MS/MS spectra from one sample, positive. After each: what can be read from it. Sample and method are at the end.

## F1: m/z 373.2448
373.243 / 2 = C17H33N4O5+ precursor, 355.234 / 10 = C17H31N4O4+, 242.150 / 15 = C11H20N3O3+, 225.123 / 4, 224.139 / 4, 214.155 / 6 = C10H20N3O2+, 203.139 / 3, 197.128 / 10 = C10H17N2O2+, 196.144 / 12 = C10H18N3O+, 189.123 / 2, 185.129 / 3, 171.113 / 2, 157.133 / 5 = C8H17N2O+, 143.118 / 6 = C7H15N2O+, 132.102 / 19 = C6H14NO2+, 131.118 / 3, 129.102 / 5 = C6H13N2O+, 129.066 / 5 = C5H9N2O2+, 120.081 / 4, 110.071 / 3, 101.071 / 4 = C4H9N2O+, 86.096 / 100 = C5H12N+, 84.081 / 9 = C5H10N+, 84.044 / 19 = C4H6NO+, 83.060 / 14 = C4H7N2+, 72.081 / 9 = C4H10N+, 70.065 / 15 = C4H8N+, 69.070 / 3
Result: [M+H]+ of C17H32N4O5; a weak lead is Gln-Leu-Ile, CCC(C)C(NC(=O)C(CC(C)C)NC(=O)C(N)CCC(N)=O)C(=O)O or something close to it. Confidence 0.52. Retention time: 2.5 min.
Possible structures for C17H32N4O5 [M+H]+ (probability): Gln-Ile-Leu, CCC(C)C(NC(=O)C(N)CCC(N)=O)C(=O)NC(CC(C)C)C(=O)O 0.08; Gln-Leu-Ile, CCC(C)C(NC(=O)C(CC(C)C)NC(=O)C(N)CCC(N)=O)C(=O)O 0.05; Gln-Leu-Leu, CC(C)CC(NC(=O)C(CC(C)C)NC(=O)C(N)CCC(N)=O)C(=O)O 0.05; not listed 0.82

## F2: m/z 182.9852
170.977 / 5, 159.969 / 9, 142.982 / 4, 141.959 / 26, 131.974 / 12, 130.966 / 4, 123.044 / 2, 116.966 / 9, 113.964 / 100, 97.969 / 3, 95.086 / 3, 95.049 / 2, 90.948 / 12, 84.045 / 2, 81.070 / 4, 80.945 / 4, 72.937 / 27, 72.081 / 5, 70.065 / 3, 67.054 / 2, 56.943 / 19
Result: Reads as inorganic or metal-containing ion. Confidence 0.80. Retention time: 2.3 min.

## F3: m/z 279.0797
279.077 / 8 = C13H15N2O3S+ precursor, 192.048 / 10 = C10H10NOS+, 190.032 / 32 = C10H8NOS+, 174.079 / 10, 173.029 / 5, 160.076 / 5 = C10H10NO+, 159.068 / 4, 149.023 / 15 = C8H5O3+, 148.076 / 100 = C9H10NO+ (*Cc1c[nH]c2ccc(O)cc12), 146.060 / 12 = C9H8NO+ (*Cc1c[nH]c2ccc(O)cc12), 146.027 / 9 = C5H8NO2S+ (*CC1NC(C(=O)O)CS1), 134.060 / 16 = C8H8NO+ (*c1c[nH]c2ccc(O)cc12), 133.053 / 3, 132.011 / 74 = C4H6NO2S+ (*C1NC(C(=O)O)CS1), 123.117 / 2, 120.081 / 4 = C8H10N+, 109.101 / 4, 103.054 / 3, 100.022 / 11 = C4H6NS+, 95.086 / 8 = C7H11+, 86.096 / 4, 86.006 / 43 = C3H4NS+, 84.081 / 2, 81.070 / 10 = C6H9+, 79.054 / 2, 70.065 / 6 = C4H8N+, 67.054 / 9 = C5H7+, 58.995 / 4
Result: [M+H]+ of C13H14N2O3S, probably O=C(O)C1CSC(Cc2c[nH]c3ccc(O)cc23)N1. Class: Carboxylic acids and derivatives. Confidence 0.72. Retention time: 2.2 min.
Possible structures for C13H14N2O3S [M+H]+ (probability): O=C(O)C1CSC(Cc2c[nH]c3ccc(O)cc23)N1 0.72; not listed 0.28

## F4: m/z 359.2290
341.217 / 3, 228.134 / 15 = C10H18N3O3+, 200.139 / 31 = C9H18N3O2+, 189.123 / 4 = C8H17N2O3+, 186.124 / 3, 183.113 / 8 = C9H15N2O2+, 171.113 / 3, 166.086 / 3, 155.118 / 8 = C8H15N2O+, 143.118 / 8 = C7H15N2O+, 141.102 / 7 = C7H13N2O+, 138.091 / 4, 132.102 / 8 = C6H14NO2+, 129.102 / 9 = C6H13N2O+, 120.081 / 7 = C8H10N+, 116.071 / 3, 110.071 / 4 = C5H8N3+, 98.024 / 4, 88.039 / 3, 87.055 / 6 = C3H7N2O+, 86.096 / 100 = C5H12N+, 84.081 / 14 = C5H10N+, 84.044 / 8 = C4H6NO+, 72.081 / 27 = C4H10N+, 70.065 / 30 = C4H8N+, 69.070 / 6 = C5H9+, 56.050 / 3, 55.055 / 3
Result: [M+H]+ of C16H30N4O5; a weak lead is Leu-Asn-Ile, CCC(C)C(NC(=O)C(CC(N)=O)NC(=O)C(N)CC(C)C)C(=O)O or something close to it. Confidence 0.51. Retention time: 2.5 min.
Possible structures for C16H30N4O5 [M+H]+ (probability): Leu-Asn-Ile, CCC(C)C(NC(=O)C(CC(N)=O)NC(=O)C(N)CC(C)C)C(=O)O 0.16; Ile-Asn-Ile, CCC(C)C(N)C(=O)NC(CC(N)=O)C(=O)NC(C(=O)O)C(C)CC 0.12; Ile-Asn-Leu, CCC(C)C(N)C(=O)NC(CC(N)=O)C(=O)NC(CC(C)C)C(=O)O 0.07; Leu-Asn-Leu, CC(C)CC(N)C(=O)NC(CC(N)=O)C(=O)NC(CC(C)C)C(=O)O 0.06; not listed 0.59

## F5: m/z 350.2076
279.171 / 4, 219.113 / 14 = C12H15N2O2+, 191.118 / 30 = C11H15N2O+, 185.128 / 14 = C9H17N2O2+, 173.129 / 3, 166.086 / 7 = C9H12NO2+, 157.134 / 25 = C8H17N2O+, 132.102 / 3, 129.102 / 3, 120.081 / 100 = C8H10N+, 116.071 / 3, 110.071 / 4 = C5H8N3+, 103.054 / 2, 86.096 / 68 = C5H12N+, 84.081 / 7 = C5H10N+, 84.044 / 4 = C4H6NO+, 72.081 / 9 = C4H10N+, 70.065 / 24 = C4H8N+, 69.070 / 2, 60.045 / 2
Result: [M+H]+ of C18H27N3O4; a weak lead is Ala-Phe-Ile, CCC(C)C(NC(=O)C(Cc1ccccc1)NC(=O)C(C)N)C(=O)O or something close to it. Confidence 0.52. Retention time: 2.5 min.
Possible structures for C18H27N3O4 [M+H]+ (probability): Ala-Phe-Leu, CC(C)CC(NC(=O)C(Cc1ccccc1)NC(=O)C(C)N)C(=O)O 0.16; Ala-Phe-Ile, CCC(C)C(NC(=O)C(Cc1ccccc1)NC(=O)C(C)N)C(=O)O 0.12; not listed 0.72

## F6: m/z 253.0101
253.010 / 55 = C10H9N2O2S2+ precursor, 235.983 / 11 = C10H6NO2S2+, 225.015 / 11 = C9H9N2OS2+, 207.988 / 15 = C9H6NOS2+, 177.012 / 100 = C8H5N2OS+, 164.016 / 6 = C8H6NOS+, 120.081 / 2, 77.005 / 2, 58.995 / 5 = C2H3S+
Result: [M+H]+ of C10H8N2O2S2; best candidate, uncertain: Oc1ccc2nc(C3=NC(O)CS3)sc2c1. Confidence 0.63. Retention time: 2.5 min.
Possible structures for C10H8N2O2S2 [M+H]+ (probability): Oc1ccc2nc(C3=NC(O)CS3)sc2c1 0.63; Oc1cccc2sc(C3=NC(O)CS3)nc12 (in silico) 0.03; not listed 0.34

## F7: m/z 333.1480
333.148 / 100 = C14H25N2O5S+ precursor, 298.110 / 12 = C14H20NO4S+, 240.105 / 11 = C12H18NO2S+, 230.139 / 12 = C11H20NO4+, 230.121 / 16 = C11H20NO2S+, 212.110 / 32 = C11H18NOS+, 184.133 / 9 = C10H18NO2+, 177.033 / 18, 169.068 / 6 = C9H13OS+, 162.022 / 9 = C5H8NO3S+, 154.123 / 10 = C9H16NO+, 137.096 / 16 = C9H13O+, 120.081 / 6 = C8H10N+, 119.085 / 7 = C9H11+, 116.016 / 16 = C4H6NOS+, 109.101 / 16 = C8H13+, 97.011 / 14 = C5H5S+, 95.085 / 10 = C7H11+, 93.070 / 9 = C7H9+, 91.054 / 7 = C7H7+, 86.096 / 14 = C5H12N+, 86.006 / 19 = C3H4NS+, 85.040 / 7 = C3H5N2O+, 76.022 / 7 = C2H6NS+, 70.065 / 9 = C4H8N+, 67.054 / 11 = C5H7+, 58.995 / 6 = C2H3S+, 56.050 / 6 = C3H6N+
Result: Tentative composition C14H25N2O5S+. Confidence 0.84. Retention time: 2.5 min.

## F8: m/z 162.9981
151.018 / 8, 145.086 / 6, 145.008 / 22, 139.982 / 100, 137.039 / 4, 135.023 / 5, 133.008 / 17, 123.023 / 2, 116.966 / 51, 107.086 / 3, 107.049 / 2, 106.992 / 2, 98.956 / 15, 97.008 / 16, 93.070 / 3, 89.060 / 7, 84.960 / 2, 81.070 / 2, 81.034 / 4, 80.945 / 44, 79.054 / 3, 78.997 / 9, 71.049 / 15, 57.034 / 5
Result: Reads as inorganic or metal-containing ion. A better scan would help confirm this. Confidence 0.78. Retention time: 2.3 min.

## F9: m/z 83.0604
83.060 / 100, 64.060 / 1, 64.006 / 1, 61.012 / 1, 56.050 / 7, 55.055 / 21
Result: Ion C4H7N2+, likely [M+H]+ of C4H6N2; structure open. Retention time: 2.5 min.

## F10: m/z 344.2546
245.186 / 4 = C12H25N2O3+, 231.171 / 3, 213.160 / 30 = C11H21N2O2+, 199.181 / 3, 185.165 / 44 = C10H21N2O+, 132.102 / 3, 129.102 / 3, 120.081 / 10 = C8H10N+, 116.071 / 2, 110.071 / 3, 86.096 / 100 = C5H12N+, 84.081 / 6 = C5H10N+, 84.044 / 3, 72.081 / 64 = C4H10N+, 70.065 / 27 = C4H8N+, 69.070 / 3, 55.055 / 6 = C4H7+
Result: [M+H]+ of C17H33N3O4; a weak lead is Val-Leu-Ile, CCC(C)C(NC(=O)C(CC(C)C)NC(=O)C(N)C(C)C)C(=O)O or something close to it. Class: Polypeptides. Confidence 0.51. Retention time: 2.5 min.
Possible structures for C17H33N3O4 [M+H]+ (probability): Val-Ile-Ile, CCC(C)C(NC(=O)C(NC(=O)C(N)C(C)C)C(C)CC)C(=O)O 0.06; Val-Ile-Leu, CCC(C)C(NC(=O)C(N)C(C)C)C(=O)NC(CC(C)C)C(=O)O 0.04; Val-Leu-Ile, CCC(C)C(NC(=O)C(CC(C)C)NC(=O)C(N)C(C)C)C(=O)O 0.03; not listed 0.87

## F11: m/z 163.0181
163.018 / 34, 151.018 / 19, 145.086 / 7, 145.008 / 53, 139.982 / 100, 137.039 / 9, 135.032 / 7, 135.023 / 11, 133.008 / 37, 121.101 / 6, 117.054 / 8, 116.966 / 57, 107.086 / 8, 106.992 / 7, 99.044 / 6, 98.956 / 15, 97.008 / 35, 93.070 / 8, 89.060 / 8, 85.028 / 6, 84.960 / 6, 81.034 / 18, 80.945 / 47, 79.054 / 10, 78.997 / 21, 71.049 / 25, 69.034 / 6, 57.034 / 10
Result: Neutral losses: H2O to 145.008, CO to 135.023, CH2O to 133.008. By mass alone: 85.028 C4H5O2+, 71.049 C4H7O+, 69.034 C4H5O+, 57.034 C3H5O+. Retention time: 2.2 min.

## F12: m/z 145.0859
145.086 / 32 = C7H13O3+ precursor, 127.039 / 23, 122.019 / 20, 121.966 / 12, 116.966 / 16, 103.955 / 2, 99.100 / 2, 99.044 / 98 = C5H7O2+, 97.008 / 7, 89.060 / 44 = C4H9O2+, 85.028 / 11 = C4H5O2+, 84.960 / 4, 81.033 / 13 = C5H5O+, 80.945 / 2, 78.997 / 4, 71.049 / 100 = C4H7O+, 69.033 / 4, 62.929 / 5, 57.034 / 74 = C3H5O+, 56.965 / 5, 55.018 / 2, 53.039 / 8 = C4H5+, 53.003 / 6 = C3HO+
Result: The ion is C7H13O3+. Confidence 1.00. Retention time: 2.2 min.
Possible structures (probability): 1-butyrylglycerol, CCCC(=O)OCC(O)CO as [M+H-H2O]+ 0.21; 3-oxopropyl butanoate, CCCC(=O)OCCC=O as [M+H]+ 0.03; not listed 0.76

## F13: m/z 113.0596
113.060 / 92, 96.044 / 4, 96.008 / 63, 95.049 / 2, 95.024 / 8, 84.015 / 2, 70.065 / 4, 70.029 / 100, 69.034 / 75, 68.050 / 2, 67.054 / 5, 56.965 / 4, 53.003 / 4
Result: The ion is C6H9O2+. Retention time: 2.2 min.

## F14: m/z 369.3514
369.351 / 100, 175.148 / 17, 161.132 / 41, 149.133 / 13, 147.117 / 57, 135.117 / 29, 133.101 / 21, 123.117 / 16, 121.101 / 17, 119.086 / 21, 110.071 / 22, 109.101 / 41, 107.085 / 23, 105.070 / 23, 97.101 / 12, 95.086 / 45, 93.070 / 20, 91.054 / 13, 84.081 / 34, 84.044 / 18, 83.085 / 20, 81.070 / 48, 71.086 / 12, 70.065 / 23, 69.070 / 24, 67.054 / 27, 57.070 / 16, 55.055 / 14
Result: By mass alone: 161.132 C12H17+, 149.133 C11H17+, 147.117 C11H15+, 135.117 C10H15+, 133.101 C10H13+, 123.117 C9H15+, 121.101 C9H13+, 119.086 C9H11+, 110.071 C5H8N3+, 109.101 C8H13+, 107.085 C8H11+, 105.070 C8H9+, 97.101 C7H13+, 95.086 C7H11+, 93.070 C7H9+, 91.054 C7H7+, 84.081 C5H10N+, 84.044 C4H6NO+, 83.085 C6H11+, 81.070 C6H9+, 71.086 C5H11+, 70.065 C4H8N+, 69.070 C5H9+, 67.054 C5H7+, 57.070 C4H9+, 55.055 C4H7+. Retention time: 2.2 min.

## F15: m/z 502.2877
502.290 / 12 = C22H40N5O8+ precursor, 371.192 / 12 = C16H27N4O6+, 300.155 / 26 = C13H22N3O5+, 274.176 / 6 = C12H24N3O4+, 236.128 / 10 = C13H18NO3+, 229.118 / 23 = C10H17N2O4+, 203.139 / 6 = C9H19N2O3+, 201.123 / 61 = C9H17N2O3+, 156.102 / 9 = C8H14NO2+, 143.081 / 9 = C6H11N2O2+, 141.102 / 8 = C7H13N2O+, 137.060 / 14 = C8H9O2+, 136.076 / 16 = C8H10NO+, 132.102 / 12 = C6H14NO2+, 130.065 / 6 = C9H8N+, 129.102 / 12 = C6H13N2O+, 120.081 / 15 = C8H10N+, 115.087 / 12 = C5H11N2O+, 110.071 / 24 = C5H8N3+, 102.055 / 7 = C4H8NO2+, 88.039 / 7 = C3H6NO2+, 86.096 / 100 = C5H12N+, 84.081 / 22 = C5H10N+, 84.044 / 19 = C4H6NO+, 72.081 / 32 = C4H10N+, 70.065 / 52 = C4H8N+, 69.070 / 7 = C5H9+, 56.050 / 8 = C3H6N+
Result: Ion C22H40N5O8+, likely [M+H]+ of C22H39N5O8; structure open. Confidence 0.80. Retention time: 2.5 min.

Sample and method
Source: Mus musculus
Mass spectrometer: Q Exactive
Preparation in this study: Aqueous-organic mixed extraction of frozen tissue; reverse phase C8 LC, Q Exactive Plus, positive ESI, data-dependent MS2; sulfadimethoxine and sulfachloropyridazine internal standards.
Material: large intestine tissue
Method: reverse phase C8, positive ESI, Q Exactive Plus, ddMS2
Time: 89 days post infection
Health: healthy
Setting: 7.5 cm from anus
Treatment: uninfected control
Title: Mice GIMap Large-Intestine Positive
Accession: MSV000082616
